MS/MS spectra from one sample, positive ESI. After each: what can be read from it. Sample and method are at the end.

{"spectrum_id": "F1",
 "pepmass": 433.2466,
 "data": [[431.243, 86], [431.208, 42], [416.236, 33], [415.235, 114, "C21H35O8+ (loss of H2O)"], [397.223, 121, "C21H33O7+ (loss of 2 H2O)"], [293.136, 32], [287.139, 66], [246.142, 152], [245.139, 958, "C12H21O5+"], [228.131, 139], [227.128, 1000, "C12H19O4+"], [190.118, 34], [189.112, 376, "C9H17O4+"], [172.104, 66], [171.101, 662, "C9H15O3+"], [153.089, 87, "C9H13O2+"], [143.106, 48, "C8H15O2+"], [135.080, 89, "C9H11O+"], [126.098, 80], [125.096, 731, "C8H13O+"], [107.085, 107, "C8H11+"], [98.104, 32], [97.101, 351, "C7H13+"], [83.086, 75, "C6H11+"]]}
Assignment: Best ion formula, uncertain: C21H37O9+. Eluted at 5.4 min.

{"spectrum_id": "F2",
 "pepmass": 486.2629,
 "data": [[486.264, 1000], [484.268, 119], [483.266, 286], [483.213, 83], [362.179, 201], [361.178, 778], [359.157, 100, "C19H23N2O5+"], [346.155, 339], [345.146, 229], [329.151, 124], [301.156, 148, "C17H21N2O3+"], [287.137, 100, "C16H19N2O3+"], [285.123, 98, "C16H17N2O3+"], [283.153, 101, "C15H23O5+"], [267.121, 85, "C14H19O5+"], [245.138, 80, "C12H21O5+"], [227.130, 109], [199.147, 80, "C15H19+"], [189.091, 100, "C12H13O2+"], [182.082, 154, "C9H12NO3+"], [180.103, 98, "C10H14NO2+"], [163.114, 84], [161.095, 98, "C11H13O+"], [145.101, 83, "C11H13+"], [125.096, 118, "C8H13O+"], [123.041, 196], [107.085, 92, "C8H11+"], [97.100, 101, "C7H13+"]]}
Assignment: Best ion formula, uncertain: C26H36N3O6+. This scan alone may not settle the call. Confidence 0.73. Eluted at 5.3 min.

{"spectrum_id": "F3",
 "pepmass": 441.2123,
 "data": [[441.212, 1000, "C20H34NaO9+ (precursor)"], [439.266, 45], [439.233, 52], [438.293, 21], [438.259, 19], [438.222, 18], [421.218, 14], [351.184, 15], [301.157, 15], [268.127, 14], [267.121, 120], [261.108, 15, "C13H18NaO4+"], [254.106, 14], [253.106, 70], [246.144, 13], [245.139, 46, "C12H21O5+"], [231.122, 57], [211.095, 100], [197.078, 108], [189.112, 13, "C9H17O4+"], [171.101, 43, "C9H15O3+"], [157.085, 28, "C8H13O3+"], [145.047, 25, "C4H10NaO4+"], [144.044, 27], [137.095, 14, "C9H13O+"], [125.095, 29, "C8H13O+"], [111.079, 22], [107.085, 14, "C8H11+"]]}
Assignment: Best ion formula, uncertain: C20H34NaO9+. Eluted at 5.1 min.

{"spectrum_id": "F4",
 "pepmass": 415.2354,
 "data": [[415.232, 320, "C21H35O8+ (precursor)"], [294.139, 125], [289.131, 104], [288.127, 456], [270.117, 192], [243.124, 151], [242.121, 1000], [230.123, 613], [228.106, 293], [227.128, 510, "C12H19O4+"], [224.110, 288], [216.103, 132], [209.119, 101], [209.078, 126, "C11H13O4+"], [189.112, 286, "C9H17O4+"], [187.078, 125], [171.101, 706, "C9H15O3+"], [166.088, 108], [153.090, 113, "C9H13O2+"], [143.108, 148, "C8H15O2+"], [135.080, 158, "C9H11O+"], [132.010, 127], [126.094, 132], [125.095, 885, "C8H13O+"], [107.085, 247, "C8H11+"], [97.102, 468, "C7H13+"], [81.070, 124, "C6H9+"], [79.054, 106, "C6H7+"]]}
Assignment: Best ion formula, uncertain: C21H35O8+. This scan alone may not settle the call. Confidence 0.86. Eluted at 5.4 min.

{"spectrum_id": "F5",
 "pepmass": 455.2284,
 "data": [[455.228, 1000, "C21H36NaO9+ (precursor)"], [453.280, 21], [452.270, 15], [301.100, 10], [285.125, 7], [268.124, 43], [267.121, 222], [246.144, 11], [245.139, 99, "C12H21O5+"], [245.070, 11], [239.127, 10], [227.061, 7], [212.098, 29], [211.094, 227], [189.112, 32, "C9H17O4+"], [171.102, 51, "C9H15O3+"], [126.097, 10], [125.096, 49, "C8H13O+"], [107.086, 14, "C8H11+"], [97.101, 20, "C7H13+"]]}
Assignment: Best ion formula, uncertain: C21H36NaO9+. Eluted at 5.4 min.

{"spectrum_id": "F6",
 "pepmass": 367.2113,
 "data": [[367.212, 1000, "C18H32NaO6+ (precursor)"], [365.229, 185], [365.195, 229], [349.195, 52, "C18H30NaO5+ (loss of H2O)"], [343.181, 33], [283.124, 39], [209.115, 41], [206.099, 36], [195.100, 35], [171.119, 36], [165.128, 33, "C11H17O+"], [163.114, 41], [161.062, 32], [159.114, 63], [155.106, 37, "C9H15O2+"], [150.089, 39], [147.079, 49], [145.101, 47, "C11H13+"], [141.091, 39, "C8H13O2+"], [137.098, 41], [137.061, 67, "C8H9O2+"], [135.078, 37], [133.099, 38], [131.083, 39], [123.081, 58, "C8H11O+"], [109.100, 44], [107.085, 66, "C8H11+"], [93.069, 39, "C7H9+"]]}
Assignment: Best ion formula, uncertain: C18H32NaO6+. This scan alone may not settle the call. Confidence 0.70. Eluted at 5.1 min.

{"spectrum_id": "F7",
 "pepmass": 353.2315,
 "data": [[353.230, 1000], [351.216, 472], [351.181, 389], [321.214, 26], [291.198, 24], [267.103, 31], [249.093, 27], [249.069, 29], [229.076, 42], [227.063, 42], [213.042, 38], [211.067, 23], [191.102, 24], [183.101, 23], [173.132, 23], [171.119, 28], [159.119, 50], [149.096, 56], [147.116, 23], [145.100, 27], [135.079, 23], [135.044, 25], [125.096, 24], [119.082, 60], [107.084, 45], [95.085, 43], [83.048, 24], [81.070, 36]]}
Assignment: Best ion formula, uncertain: C18H34NaO5+. This scan alone may not settle the call. Eluted at 5.5 min.

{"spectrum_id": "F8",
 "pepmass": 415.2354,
 "data": [[415.239, 320], [413.200, 105], [397.217, 79, "C21H33O7+ (loss of H2O)"], [353.200, 84], [288.122, 126], [242.118, 98], [230.122, 172], [228.133, 129], [227.129, 385, "C12H19O4+"], [218.103, 91], [217.110, 185], [216.105, 1000], [189.111, 185, "C9H17O4+"], [171.100, 519, "C9H15O3+"], [170.101, 331], [163.114, 123], [143.106, 79, "C8H15O2+"], [143.082, 81], [139.075, 92, "C8H11O2+"], [135.079, 181, "C9H11O+"], [133.102, 101, "C10H13+"], [131.085, 116, "C10H11+"], [126.098, 162], [125.095, 639, "C8H13O+"], [107.085, 171, "C8H11+"], [98.104, 112], [97.102, 458, "C7H13+"], [83.087, 140, "C6H11+"]]}
Assignment: Best ion formula, uncertain: C21H35O8+. This scan alone may not settle the call. Confidence 0.87. Eluted at 5.5 min.

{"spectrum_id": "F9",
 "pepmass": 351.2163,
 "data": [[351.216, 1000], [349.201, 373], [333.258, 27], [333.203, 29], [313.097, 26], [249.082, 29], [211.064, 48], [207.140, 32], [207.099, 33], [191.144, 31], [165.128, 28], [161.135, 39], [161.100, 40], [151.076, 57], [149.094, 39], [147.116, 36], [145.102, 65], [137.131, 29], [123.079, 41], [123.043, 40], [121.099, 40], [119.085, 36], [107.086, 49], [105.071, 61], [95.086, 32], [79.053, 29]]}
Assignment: Best ion formula, uncertain: C20H31O5+. Eluted at 5.5 min.

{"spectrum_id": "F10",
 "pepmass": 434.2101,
 "data": [[319.153, 45], [309.125, 89], [291.113, 46], [166.086, 44, "C9H12NO2+"], [150.092, 37], [148.076, 31], [146.027, 31], [145.047, 86], [144.044, 1000, "C9H6NO+"]]}
Assignment: Likely formula C25H27N3O4 ([M+H]+, ion C25H28N3O4+). Confidence 0.77. Eluted at 5.1 min.

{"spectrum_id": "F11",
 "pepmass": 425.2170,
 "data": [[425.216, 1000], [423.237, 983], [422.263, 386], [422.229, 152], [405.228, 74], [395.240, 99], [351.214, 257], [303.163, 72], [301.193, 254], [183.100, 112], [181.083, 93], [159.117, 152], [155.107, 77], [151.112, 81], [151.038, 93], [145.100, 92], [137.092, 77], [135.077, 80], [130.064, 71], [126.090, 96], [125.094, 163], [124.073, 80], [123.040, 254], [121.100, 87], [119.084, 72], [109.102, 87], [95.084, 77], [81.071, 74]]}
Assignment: Best ion formula, uncertain: C20H34NaO8+. This spectrum alone may not be enough to confirm it. Eluted at 5.0 min.

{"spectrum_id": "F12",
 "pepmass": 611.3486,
 "data": [[611.349, 45], [294.190, 123], [293.187, 694], [276.180, 86], [275.177, 373], [233.165, 43, "C14H21N2O+"], [169.105, 104], [168.102, 1000, "C9H14NO2+"], [151.094, 35], [150.091, 376, "C9H12NO+"], [126.091, 46, "C7H12NO+"], [108.081, 62, "C7H10N+"]]}
Assignment: Best ion formula, uncertain: C33H47N4O7+. Confidence 0.85. Eluted at 5.3 min.

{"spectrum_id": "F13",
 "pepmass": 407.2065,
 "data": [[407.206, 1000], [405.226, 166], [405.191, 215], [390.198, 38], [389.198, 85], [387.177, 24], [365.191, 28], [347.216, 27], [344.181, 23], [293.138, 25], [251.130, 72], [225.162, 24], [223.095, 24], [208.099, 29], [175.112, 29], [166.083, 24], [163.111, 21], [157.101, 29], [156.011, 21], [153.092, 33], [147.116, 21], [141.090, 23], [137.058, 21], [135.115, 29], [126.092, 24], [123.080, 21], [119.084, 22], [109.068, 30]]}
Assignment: Best ion formula, uncertain: C20H32NaO7+. This scan alone may not settle the call. Eluted at 4.8 min.

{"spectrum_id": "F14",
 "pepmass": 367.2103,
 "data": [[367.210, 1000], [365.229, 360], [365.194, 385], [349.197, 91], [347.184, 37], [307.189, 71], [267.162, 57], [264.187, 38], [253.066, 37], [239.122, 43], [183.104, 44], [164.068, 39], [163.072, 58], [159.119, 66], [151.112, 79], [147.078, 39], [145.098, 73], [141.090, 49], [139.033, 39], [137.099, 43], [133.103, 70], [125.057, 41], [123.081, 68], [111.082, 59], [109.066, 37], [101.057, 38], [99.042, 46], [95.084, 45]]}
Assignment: Best ion formula, uncertain: C18H32NaO6+. This scan alone may not settle the call. Eluted at 5.0 min.

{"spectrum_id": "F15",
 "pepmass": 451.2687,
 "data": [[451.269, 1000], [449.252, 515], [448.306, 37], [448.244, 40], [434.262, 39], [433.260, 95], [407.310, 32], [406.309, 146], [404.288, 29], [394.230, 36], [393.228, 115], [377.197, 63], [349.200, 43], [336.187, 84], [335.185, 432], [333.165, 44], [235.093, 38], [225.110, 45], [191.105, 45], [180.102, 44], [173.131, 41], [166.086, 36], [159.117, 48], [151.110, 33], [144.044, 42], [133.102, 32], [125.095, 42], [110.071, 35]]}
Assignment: Best ion formula, uncertain: C23H40NaO7+. Eluted at 5.1 min.

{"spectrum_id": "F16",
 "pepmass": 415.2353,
 "data": [[415.235, 299, "C21H35O8+ (precursor)"], [413.212, 48], [412.314, 64], [300.125, 63], [288.128, 131], [245.139, 67, "C12H21O5+"], [242.122, 156], [228.104, 50], [227.127, 380, "C12H19O4+"], [224.109, 84], [216.106, 150], [189.114, 199], [172.109, 47], [171.102, 477, "C9H15O3+"], [153.089, 71, "C9H13O2+"], [145.099, 51, "C11H13+"], [143.107, 63, "C8H15O2+"], [135.080, 116, "C9H11O+"], [133.100, 64, "C10H13+"], [126.099, 89], [125.096, 1000, "C8H13O+"], [111.079, 68, "C7H11O+"], [107.085, 228, "C8H11+"], [98.102, 45], [97.100, 539, "C7H13+"], [95.086, 49, "C7H11+"], [83.085, 196, "C6H11+"], [79.053, 61, "C6H7+"]]}
Assignment: Best ion formula, uncertain: C21H35O8+. Confidence 0.67. Eluted at 5.4 min.

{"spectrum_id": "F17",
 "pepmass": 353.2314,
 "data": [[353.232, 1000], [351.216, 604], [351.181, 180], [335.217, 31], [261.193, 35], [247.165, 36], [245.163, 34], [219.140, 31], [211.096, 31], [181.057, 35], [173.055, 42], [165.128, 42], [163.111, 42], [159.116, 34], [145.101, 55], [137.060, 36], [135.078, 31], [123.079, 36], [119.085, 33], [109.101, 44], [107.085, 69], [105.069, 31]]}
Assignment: Best ion formula, uncertain: C18H34NaO5+. This scan alone may not settle the call. Eluted at 5.5 min.

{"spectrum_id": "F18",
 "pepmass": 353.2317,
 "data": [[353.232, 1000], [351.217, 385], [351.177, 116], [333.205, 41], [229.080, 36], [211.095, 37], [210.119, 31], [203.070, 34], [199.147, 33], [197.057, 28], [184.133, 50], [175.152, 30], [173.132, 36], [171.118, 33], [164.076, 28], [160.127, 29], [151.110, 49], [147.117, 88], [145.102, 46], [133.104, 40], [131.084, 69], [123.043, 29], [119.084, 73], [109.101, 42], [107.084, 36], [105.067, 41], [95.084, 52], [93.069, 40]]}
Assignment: Composition C18H34NaO5+; not identified further. This scan alone may not settle the call. Eluted at 5.3 min.

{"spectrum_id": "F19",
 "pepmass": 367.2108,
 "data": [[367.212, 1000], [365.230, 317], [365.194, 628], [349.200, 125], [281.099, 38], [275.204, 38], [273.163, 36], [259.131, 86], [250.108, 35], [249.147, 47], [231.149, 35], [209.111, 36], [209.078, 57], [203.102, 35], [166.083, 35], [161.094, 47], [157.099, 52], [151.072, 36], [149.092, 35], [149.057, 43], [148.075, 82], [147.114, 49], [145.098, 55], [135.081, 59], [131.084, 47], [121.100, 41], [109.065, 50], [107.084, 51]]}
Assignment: Best ion formula, uncertain: C20H31O6+. Eluted at 4.9 min.

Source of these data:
Sample origin: Homo sapiens
Mass spectrometer: maXis
Preparation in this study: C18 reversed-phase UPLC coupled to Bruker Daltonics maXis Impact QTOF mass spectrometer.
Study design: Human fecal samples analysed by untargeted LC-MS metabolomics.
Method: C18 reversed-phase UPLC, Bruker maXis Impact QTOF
Material: feces
Data set: ONR - Human- QTOF
